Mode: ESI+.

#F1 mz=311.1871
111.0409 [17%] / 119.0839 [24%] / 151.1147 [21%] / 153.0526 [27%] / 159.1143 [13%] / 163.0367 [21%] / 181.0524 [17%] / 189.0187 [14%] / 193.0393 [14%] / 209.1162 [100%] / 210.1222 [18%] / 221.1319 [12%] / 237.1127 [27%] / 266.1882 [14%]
Ion formula C17H27O5+; adduct and structure open. This scan alone may not settle the call. Some main peaks are unassigned, so the spectrum may be mixed. tR 5.1 min.

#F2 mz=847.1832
119.0475 [8%] "C6H8NaO+" / 147.0432 [100%] "C9H7O2+" / 148.0508 [9%] / 169.0261 [4%] "C9H6NaO2+" / 295.0539 [7%] / 355.0733 [40%] / 356.0811 [6%] / 415.0969 [6%] / 501.1092 [11%] / 561.1342 [51%] / 562.1371 [8%] / 644.0169 [17%] / 788.1552 [5%] / 847.1877 [34%] "precursor"
Tentatively CC(=O)OC1C(COC(=O)C=Cc2ccc(O)cc2)OC(Oc2c(-c3ccc(O)cc3)oc3cc(O)cc(O)c3c2=O)C(OC(=O)C=Cc2ccc(O)cc2)C1OC(C)=O or a related isomer (C43H36O17, [M+Na]+). Likely class: Flavonoids. Confidence 0.52. tR 5.3 min.
Chance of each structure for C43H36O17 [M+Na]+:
CC(=O)OC1C(COC(=O)C=Cc2ccc(O)cc2)OC(Oc2c(-c3ccc(O)cc3)oc3cc(O)cc(O)c3c2=O)C(OC(=O)C=Cc2ccc(O)cc2)C1OC(C)=O (0.31)
CC(=O)OC1C(Oc2c(-c3ccc(O)cc3)oc3cc(O)cc(O)c3c2=O)OC(COC(=O)C=Cc2ccc(O)cc2)C(OC(=O)C=Cc2ccc(O)cc2)C1OC(C)=O (0.25)
CC(=O)OCC1OC(Oc2c(-c3ccc(O)cc3)oc3cc(O)cc(O)c3c2=O)C(OC(=O)C=Cc2ccc(O)cc2)C(OC(C)=O)C1OC(=O)C=Cc1ccc(O)cc1 (0.10)
not listed (0.34)

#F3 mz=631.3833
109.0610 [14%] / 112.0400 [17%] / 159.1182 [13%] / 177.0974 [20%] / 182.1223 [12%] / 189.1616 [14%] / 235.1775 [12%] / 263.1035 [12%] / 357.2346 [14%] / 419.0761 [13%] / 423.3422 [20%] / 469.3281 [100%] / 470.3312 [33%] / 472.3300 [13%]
Losses from the precursor: C6H10O5 to 469.3281. Small ions: 159.1182 C12H15+, 112.0400 C5H6NO2+. Formula: undetermined. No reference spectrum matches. tR 5.3 min.

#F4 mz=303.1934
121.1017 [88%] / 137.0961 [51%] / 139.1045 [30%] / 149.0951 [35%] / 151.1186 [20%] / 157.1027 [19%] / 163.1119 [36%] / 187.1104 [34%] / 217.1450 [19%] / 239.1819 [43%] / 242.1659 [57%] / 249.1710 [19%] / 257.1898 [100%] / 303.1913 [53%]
Losses from the precursor: CH2O2 to 257.1898. Small ions: 121.1017 C9H13+. Formula: undetermined. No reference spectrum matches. tR 5.4 min.

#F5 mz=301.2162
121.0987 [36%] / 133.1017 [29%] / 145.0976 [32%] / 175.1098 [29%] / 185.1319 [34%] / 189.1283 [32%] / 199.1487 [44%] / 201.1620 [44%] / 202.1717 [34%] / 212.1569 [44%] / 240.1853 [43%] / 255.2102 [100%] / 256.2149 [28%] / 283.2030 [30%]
Ion formula C20H29O2+; adduct and structure open. tR 5.4 min.

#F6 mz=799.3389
147.1185 [16%] / 155.0867 [14%] "C12H11+" / 173.0908 [16%] / 237.1720 [28%] / 297.2040 [23%] "C17H29O4+" / 298.1941 [30%] "C20H26O2+•" / 331.1579 [14%] "C12H27O10+" / 357.1981 [17%] / 499.1468 [13%] "C22H27O13+" / 559.2827 [24%] / 679.2916 [29%] "C34H47O14+" / 680.3057 [19%] "C34H48O14+•" / 739.3209 [45%] "C36H51O16+ loss of C2H4O2" / 799.3339 [100%] "precursor"
Ion formula probably C38H55O18+. Confidence 0.54. tR 5.6 min.

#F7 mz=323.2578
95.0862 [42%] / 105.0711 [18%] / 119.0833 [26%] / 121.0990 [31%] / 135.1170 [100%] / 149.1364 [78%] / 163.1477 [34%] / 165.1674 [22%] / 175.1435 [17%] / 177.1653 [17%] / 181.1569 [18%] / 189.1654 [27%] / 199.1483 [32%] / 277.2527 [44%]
C20H35O3+; most likely C20H34O3 as [M+H]+. No structure assigned. tR 5.8 min.

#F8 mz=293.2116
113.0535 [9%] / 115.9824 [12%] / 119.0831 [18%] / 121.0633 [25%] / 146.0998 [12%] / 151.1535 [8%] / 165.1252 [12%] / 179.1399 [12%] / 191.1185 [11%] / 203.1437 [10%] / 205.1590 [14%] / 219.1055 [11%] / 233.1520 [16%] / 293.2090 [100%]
Ion formula probably C18H29O3+. The call may need more than this one scan. tR 5.8 min.

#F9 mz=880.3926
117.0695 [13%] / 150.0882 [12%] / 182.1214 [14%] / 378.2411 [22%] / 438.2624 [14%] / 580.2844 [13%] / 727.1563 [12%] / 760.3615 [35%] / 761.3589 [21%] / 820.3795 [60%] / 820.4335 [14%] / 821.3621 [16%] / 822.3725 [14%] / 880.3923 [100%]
Ion formula probably C40H63O21+. What was isolated is the M+1 isotope of that ion. tR 5.9 min.

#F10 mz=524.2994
98.9834 [23%] "H4O4P+" / 99.0786 [15%] / 111.0798 [18%] "C7H11O+" / 133.1022 [25%] "C10H13+" / 139.1338 [12%] / 193.1286 [14%] / 309.1424 [15%] / 327.9343 [13%] / 332.2428 [16%] "C17H34NO5+" / 339.2887 [100%] "C21H39O3+" / 340.2918 [21%] / 352.2851 [15%] "C21H38NO3+" / 362.1530 [15%] / 522.3374 [14%]
A weak lead: LPS 18:1, C24H46NO9P, [M+H]+. Confidence 0.57. tR 5.9 min.

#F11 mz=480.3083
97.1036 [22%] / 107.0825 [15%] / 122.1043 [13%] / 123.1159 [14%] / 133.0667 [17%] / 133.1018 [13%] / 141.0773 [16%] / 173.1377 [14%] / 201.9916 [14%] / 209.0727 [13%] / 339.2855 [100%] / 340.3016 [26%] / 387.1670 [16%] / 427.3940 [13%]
Ion formula probably C23H47NO7P+. tR 6.1 min.

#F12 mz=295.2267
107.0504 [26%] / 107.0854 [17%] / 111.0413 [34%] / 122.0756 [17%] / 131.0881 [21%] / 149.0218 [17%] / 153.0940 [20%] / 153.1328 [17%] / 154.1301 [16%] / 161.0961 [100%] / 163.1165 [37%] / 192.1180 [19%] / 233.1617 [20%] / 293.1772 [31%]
C18H31O3+; most likely C18H30O3 as [M+H]+. No structure assigned. Some main peaks are unassigned, so the spectrum may be mixed. tR 6.3 min.

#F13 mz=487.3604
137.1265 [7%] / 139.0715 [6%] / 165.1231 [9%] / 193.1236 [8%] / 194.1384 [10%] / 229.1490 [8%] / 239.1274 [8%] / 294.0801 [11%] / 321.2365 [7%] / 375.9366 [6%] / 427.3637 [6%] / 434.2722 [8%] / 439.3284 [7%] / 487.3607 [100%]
Small ions: 165.1231 C6H17N2O3+. Formula: undetermined. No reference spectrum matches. tR 6.9 min.

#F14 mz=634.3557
187.1351 [18%] "C13H17N+•" / 191.0942 [15%] / 232.0995 [16%] / 233.1568 [32%] / 260.1653 [36%] "C16H22NO2+" / 277.1799 [18%] "C17H25O3+" / 311.2618 [18%] "C22H33N+•" / 398.2124 [18%] / 462.2145 [23%] "C24H32NO8+" / 514.3102 [21%] / 517.1624 [16%] / 546.3036 [17%] "C26H40N7O6+ loss of C4H8O2" / 574.3304 [88%] / 634.3559 [100%] "precursor"
Ion formula probably C30H48N7O8+. The call may need more than this one scan. Confidence 0.60. tR 7.0 min.

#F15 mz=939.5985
220.2213 [7%] / 267.1071 [7%] "C10H19O8+" / 277.2238 [7%] / 283.1941 [9%] / 471.2299 [7%] / 481.2899 [100%] / 481.3792 [14%] / 482.2943 [24%] / 613.4031 [9%] / 622.0573 [7%] / 680.6570 [7%] / 682.6423 [8%] / 687.4630 [7%] / 806.3070 [8%]
C56H84NaO10+; most likely C28H42O5 as [2M+Na]+. No structure assigned. Another ion of the same compound would help confirm this. Confidence 0.70. tR 7.4 min.

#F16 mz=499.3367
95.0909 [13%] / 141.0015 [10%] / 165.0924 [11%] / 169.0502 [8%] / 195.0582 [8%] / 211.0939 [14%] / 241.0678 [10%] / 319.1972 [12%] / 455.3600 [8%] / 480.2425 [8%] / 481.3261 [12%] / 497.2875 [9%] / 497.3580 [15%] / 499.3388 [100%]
Losses from the precursor: H2O to 481.3261. Small ions: 165.0924 C10H13O2+. Formula: undetermined. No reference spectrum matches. tR 7.4 min.

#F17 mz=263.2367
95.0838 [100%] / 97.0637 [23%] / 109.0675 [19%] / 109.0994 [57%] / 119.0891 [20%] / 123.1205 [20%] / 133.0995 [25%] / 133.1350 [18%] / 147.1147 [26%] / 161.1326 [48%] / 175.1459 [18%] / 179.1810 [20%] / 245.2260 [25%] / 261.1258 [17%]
Ion formula C18H31O+; adduct and structure open. Some main peaks are unassigned, so the spectrum may be mixed. tR 7.4 min.

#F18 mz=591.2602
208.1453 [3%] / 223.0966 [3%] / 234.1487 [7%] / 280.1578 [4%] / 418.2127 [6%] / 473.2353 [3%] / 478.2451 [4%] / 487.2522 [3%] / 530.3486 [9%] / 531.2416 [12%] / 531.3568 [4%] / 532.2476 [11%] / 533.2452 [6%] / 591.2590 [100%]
Losses from the precursor: C2H4O2 to 531.2416. Formula: undetermined. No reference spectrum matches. tR 7.6 min.

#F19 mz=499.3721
110.0965 [13%] "C7H12N+" / 142.0785 [14%] "C11H10+•" / 147.1186 [24%] / 162.1266 [38%] "C11H16N+" / 163.1132 [51%] / 173.1004 [15%] / 207.0890 [13%] "C11H13NO3+•" / 208.1325 [44%] "C12H18NO2+" / 209.1100 [15%] / 234.1148 [19%] / 236.1263 [100%] / 247.1028 [16%] / 254.1382 [26%] "C13H20NO4+" / 457.3522 [13%] "C26H49O6+ loss of CH2N2"
C27H51N2O6+; most likely C27H47NO6 as [M+NH4]+. No structure assigned. Another ion of the same compound would help confirm this. Confidence 0.88. tR 7.7 min.

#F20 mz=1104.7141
161.1391 [6%] / 165.1321 [6%] / 264.2597 [6%] / 411.2531 [6%] / 609.3843 [5%] "C30H57O12+" / 661.3998 [5%] "C30H61O15+" / 664.6273 [10%] "C42H82NO4+" / 682.6332 [100%] "C42H84NO5+" / 683.6392 [61%] / 684.6416 [10%] / 925.6248 [5%] / 942.6361 [8%] / 943.6639 [5%] / 1102.7800 [5%]
C54H107NO19P+; most likely C54H106NO19P as [M+H]+. No structure assigned. Confidence 0.74. tR 7.8 min.
Chance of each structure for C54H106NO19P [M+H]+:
MIPC-D (C24), CCCCCCCCCCCCCCCCCCCCCC(O)C(O)C(=O)NC(COP(=O)(O)OC1C(O)C(O)C(O)C(O)C1OC1OC(CO)C(O)C(O)C1O)C(O)C(O)CCCCCCCCCCCCCC (0.38)
not listed (0.62)

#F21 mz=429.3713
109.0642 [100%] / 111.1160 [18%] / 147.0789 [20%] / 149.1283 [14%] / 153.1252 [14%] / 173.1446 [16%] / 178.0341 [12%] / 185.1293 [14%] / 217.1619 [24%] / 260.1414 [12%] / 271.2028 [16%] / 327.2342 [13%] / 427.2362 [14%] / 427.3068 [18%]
Ion formula probably C29H49O2+. Some main peaks are unassigned, so the spectrum may be mixed. tR 7.9 min.

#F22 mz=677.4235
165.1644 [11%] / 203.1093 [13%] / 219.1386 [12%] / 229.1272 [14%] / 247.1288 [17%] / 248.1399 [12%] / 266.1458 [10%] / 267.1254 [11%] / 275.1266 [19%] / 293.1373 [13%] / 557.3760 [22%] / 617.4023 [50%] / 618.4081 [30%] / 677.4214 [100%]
Losses from the precursor: C2H4O2 to 617.4023. Small ions: 165.1644 C12H21+. Formula: undetermined. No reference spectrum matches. tR 8.2 min.

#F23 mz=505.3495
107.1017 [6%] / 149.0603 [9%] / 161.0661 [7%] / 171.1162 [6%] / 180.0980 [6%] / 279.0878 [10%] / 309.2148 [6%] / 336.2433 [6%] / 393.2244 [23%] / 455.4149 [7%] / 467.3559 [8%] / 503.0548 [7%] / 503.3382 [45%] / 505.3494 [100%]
Ranked ion formulas (unconfirmed): C30H49O6+ 0.12. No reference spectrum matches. tR 8.3 min.

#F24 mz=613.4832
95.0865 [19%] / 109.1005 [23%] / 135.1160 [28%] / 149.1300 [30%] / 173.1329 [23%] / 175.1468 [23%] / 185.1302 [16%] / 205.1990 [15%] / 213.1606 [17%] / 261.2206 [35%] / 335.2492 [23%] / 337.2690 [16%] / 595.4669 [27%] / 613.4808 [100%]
Ion formula probably C39H65O5+. tR 8.3 min.

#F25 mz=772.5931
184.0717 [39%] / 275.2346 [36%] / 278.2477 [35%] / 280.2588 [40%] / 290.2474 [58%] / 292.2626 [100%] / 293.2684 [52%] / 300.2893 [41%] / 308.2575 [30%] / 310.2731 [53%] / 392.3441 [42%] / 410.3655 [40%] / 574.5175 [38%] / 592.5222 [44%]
Formula: undetermined. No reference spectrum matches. tR 8.7 min.

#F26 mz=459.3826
119.0869 [8%] / 135.0840 [9%] / 151.0738 [9%] / 163.1087 [8%] / 165.0913 [33%] "C10H13O2+" / 166.0900 [8%] / 177.0911 [14%] "C11H13O2+" / 179.1090 [11%] / 191.1061 [16%] "C12H15O2+" / 203.1075 [100%] "C13H15O2+" / 205.1215 [10%] "C13H17O2+" / 217.1230 [10%] "C14H17O2+" / 231.1398 [8%] "C15H19O2+" / 427.3555 [8%] "C29H47O2+ loss of CH4O"
Ion formula probably C30H51O3+. Confidence 0.61. tR 9.0 min.

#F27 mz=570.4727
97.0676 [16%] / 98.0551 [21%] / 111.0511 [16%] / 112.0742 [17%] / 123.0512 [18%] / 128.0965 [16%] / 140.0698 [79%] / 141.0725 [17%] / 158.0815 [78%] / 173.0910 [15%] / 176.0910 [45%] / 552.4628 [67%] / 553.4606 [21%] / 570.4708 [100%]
Ion formula probably C33H64NO6+. tR 9.0 min.

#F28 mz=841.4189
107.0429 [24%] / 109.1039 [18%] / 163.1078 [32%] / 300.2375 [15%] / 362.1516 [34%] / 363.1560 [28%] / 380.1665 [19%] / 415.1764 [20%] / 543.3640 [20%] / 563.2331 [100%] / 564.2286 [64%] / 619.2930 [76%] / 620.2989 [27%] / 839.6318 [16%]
Ion formula probably C49H61O12+. This scan alone may not settle the call. tR 9.2 min.

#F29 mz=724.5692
108.0800 [8%] "C7H10N+" / 111.0643 [7%] / 115.0709 [7%] / 147.1152 [11%] / 165.0882 [9%] / 206.1889 [100%] "C14H24N+" / 207.1897 [33%] / 234.2158 [56%] / 235.2237 [15%] / 246.1458 [10%] / 277.1781 [9%] "C17H25O3+" / 544.5052 [41%] / 545.5081 [17%] / 546.5307 [8%]
Likely the lipid HexCer 36:3;O2 (C42H77NO8, [M+H]+). Confidence 0.74. tR 9.2 min.

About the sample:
Sample origin: Trachymyrmex septentrionalis fungus garden (with Leucoagaricus fungus)
MS platform: maXis
Study design: Fungus gardens of the ant Trachymyrmex septentrionalis were collected from colonies at several sites and extracted with dichloromethane-methanol. The study is a survey of fungus garden chemistry by LC-MS/MS, with solvent blanks and standard mixes as controls.
Extract: dichloromethane-methanol 2:1
Method: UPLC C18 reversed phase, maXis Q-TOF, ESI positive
Setting: Florida (colony collection site)
Material: fungus garden
Health: healthy
Latitude and longitude as deposited: 30.48 N, 84.38 W
Title: Fungus-growing T. septentrionalis Gardens Extracts LC-MS/MS
Tags: Trachymyrmex septentrionalis
